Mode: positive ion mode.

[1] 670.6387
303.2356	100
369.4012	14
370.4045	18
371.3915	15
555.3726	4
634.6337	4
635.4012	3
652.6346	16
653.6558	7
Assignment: Ion formula probably C45H82NO2+. The selected precursor is its M+2 isotope peak. tR 1739 s.

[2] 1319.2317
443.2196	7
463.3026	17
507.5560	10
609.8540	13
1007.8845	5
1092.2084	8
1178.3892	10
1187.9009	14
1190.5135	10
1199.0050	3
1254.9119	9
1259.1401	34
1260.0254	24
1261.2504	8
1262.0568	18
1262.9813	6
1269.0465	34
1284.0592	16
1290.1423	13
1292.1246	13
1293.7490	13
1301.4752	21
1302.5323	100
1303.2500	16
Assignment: The ion is C90H160NO4+. Another ion of the same compound would help confirm this. Some main peaks are unassigned, so the spectrum may be mixed. tR 1737 s.

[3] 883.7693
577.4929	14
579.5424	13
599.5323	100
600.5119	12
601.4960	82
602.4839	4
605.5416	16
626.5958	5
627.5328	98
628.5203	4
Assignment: Ion formula probably C55H104NaO6+. A better scan would help confirm this. tR 1718 s.

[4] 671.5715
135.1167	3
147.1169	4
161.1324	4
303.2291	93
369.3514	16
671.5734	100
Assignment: A weak lead: CE 18:2, C45H76O2, [M+Na]+. tR 1719 s.
Annotated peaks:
  147.1169 = C11H15+
  161.1324 = C12H17+
  303.2291 = C18H32NaO2+
  369.3514 = C27H45+
  671.5734 = precursor

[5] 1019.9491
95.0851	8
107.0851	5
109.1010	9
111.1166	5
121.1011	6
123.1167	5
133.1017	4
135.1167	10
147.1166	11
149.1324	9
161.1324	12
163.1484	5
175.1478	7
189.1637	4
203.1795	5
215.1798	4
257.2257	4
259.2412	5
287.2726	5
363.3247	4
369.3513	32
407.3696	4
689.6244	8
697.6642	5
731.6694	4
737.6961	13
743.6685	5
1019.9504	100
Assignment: Ion C72H123O2+, likely [M+H]+ of C72H122O2; structure open. A better scan would help confirm this. tR 1737 s.
Annotated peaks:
  95.0851 = C7H11+
  107.0851 = C8H11+
  109.1010 = C8H13+
  111.1166 = C8H15+
  121.1011 = C9H13+
  123.1167 = C9H15+
  133.1017 = C10H13+
  135.1167 = C10H15+
  147.1166 = C11H15+
  149.1324 = C11H17+
  161.1324 = C12H17+
  163.1484 = C12H19+
  175.1478 = C13H19+
  189.1637 = C14H21+
  203.1795 = C15H23+
  215.1798 = C16H23+
  257.2257 = C19H29+
  259.2412 = C19H31+
  287.2726 = C21H35+
  363.3247 = C24H43O2+
  369.3513 = C27H45+
  689.6244 = C48H81O2+
  697.6642 = C51H85+
  731.6694 = C51H87O2+
  737.6961 = C54H89+
  743.6685 = C52H87O2+
  1019.9504 = precursor
Structure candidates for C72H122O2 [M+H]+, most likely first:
  25% CC(C)CCCC(C)C1CCC2C3CC=C4CC(CCCCCCCCC=CCCCCCCCC(=O)OC5CCC6(C)C(=CCC7C6CCC6(C)C(C(C)CCCC(C)C)CCC76)C5)CCC4(C)C3CCC12C
  75% none of these

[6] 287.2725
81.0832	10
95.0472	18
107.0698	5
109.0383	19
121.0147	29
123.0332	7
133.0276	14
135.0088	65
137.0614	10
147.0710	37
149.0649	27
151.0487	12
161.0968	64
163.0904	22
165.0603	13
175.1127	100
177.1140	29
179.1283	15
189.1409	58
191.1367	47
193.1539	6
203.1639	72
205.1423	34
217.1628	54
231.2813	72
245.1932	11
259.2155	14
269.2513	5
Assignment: The ion is C21H35+. A better scan would help confirm this. Some main peaks are unassigned, so the spectrum may be mixed. tR 1704 s.

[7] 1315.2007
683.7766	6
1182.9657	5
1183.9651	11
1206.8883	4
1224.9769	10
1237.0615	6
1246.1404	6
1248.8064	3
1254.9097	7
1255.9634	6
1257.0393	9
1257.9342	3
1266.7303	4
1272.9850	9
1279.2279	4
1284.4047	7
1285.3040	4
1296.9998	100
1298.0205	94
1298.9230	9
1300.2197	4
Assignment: Ion formula probably C90H156NO4+. Another ion of the same compound would help confirm this. Some main peaks are unassigned, so the spectrum may be mixed. tR 1708 s.

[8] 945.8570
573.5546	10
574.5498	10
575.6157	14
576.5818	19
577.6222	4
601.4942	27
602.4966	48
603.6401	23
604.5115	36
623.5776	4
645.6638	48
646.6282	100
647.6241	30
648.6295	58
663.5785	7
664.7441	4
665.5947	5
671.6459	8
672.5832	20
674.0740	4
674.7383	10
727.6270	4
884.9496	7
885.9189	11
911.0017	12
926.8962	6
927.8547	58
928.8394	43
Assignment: Ion formula probably C59H113N2O6+. Another ion of the same compound would help confirm this. tR 1716 s.

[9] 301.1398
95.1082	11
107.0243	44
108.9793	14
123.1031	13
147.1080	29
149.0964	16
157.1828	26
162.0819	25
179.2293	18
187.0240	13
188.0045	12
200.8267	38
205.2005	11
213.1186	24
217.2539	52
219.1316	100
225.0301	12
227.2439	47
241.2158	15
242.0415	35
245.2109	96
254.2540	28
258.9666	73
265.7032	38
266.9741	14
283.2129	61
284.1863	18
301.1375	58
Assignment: Ion formula probably C16H22NaO4+. A better scan would help confirm this. Some main peaks are unassigned, so the spectrum may be mixed. tR 1718 s.

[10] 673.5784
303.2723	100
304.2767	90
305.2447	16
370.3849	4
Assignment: Ion formula probably C45H76NaO2+. Class: Steroids and steroid derivatives. The selected precursor is its M+2 isotope peak. tR 1709 s.

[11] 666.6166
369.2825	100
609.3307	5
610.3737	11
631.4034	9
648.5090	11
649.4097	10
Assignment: Ion formula probably C45H80NO2+. A better scan would help confirm this. tR 1723 s.

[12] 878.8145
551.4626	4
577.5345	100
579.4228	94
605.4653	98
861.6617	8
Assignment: Ion formula probably C55H108NO6+. Some main peaks are unassigned, so the spectrum may be mixed. tR 1711 s.

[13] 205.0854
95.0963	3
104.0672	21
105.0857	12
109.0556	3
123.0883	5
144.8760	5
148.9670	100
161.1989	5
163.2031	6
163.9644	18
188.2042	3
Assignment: The ion is C12H13O3+. A better scan would help confirm this. Some main peaks are unassigned, so the spectrum may be mixed. tR 1727 s.

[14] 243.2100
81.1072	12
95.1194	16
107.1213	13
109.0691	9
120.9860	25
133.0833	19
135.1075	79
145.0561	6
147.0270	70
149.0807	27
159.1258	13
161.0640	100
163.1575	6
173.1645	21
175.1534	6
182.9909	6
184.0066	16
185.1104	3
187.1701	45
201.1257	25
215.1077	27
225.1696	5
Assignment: The ion is C18H27+. A better scan would help confirm this. Some main peaks are unassigned, so the spectrum may be mixed. tR 1743 s.

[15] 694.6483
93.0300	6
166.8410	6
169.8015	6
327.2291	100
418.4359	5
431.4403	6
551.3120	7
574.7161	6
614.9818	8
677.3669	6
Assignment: Ion formula probably C47H84NO2+. A better scan would help confirm this. tR 1729 s.

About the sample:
Sample origin: Homo sapiens
MS platform: LTQ Velos ETD
Method: LC-MS/MS lipidomics positive mode
Clinical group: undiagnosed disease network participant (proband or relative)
Material: blood plasma
Data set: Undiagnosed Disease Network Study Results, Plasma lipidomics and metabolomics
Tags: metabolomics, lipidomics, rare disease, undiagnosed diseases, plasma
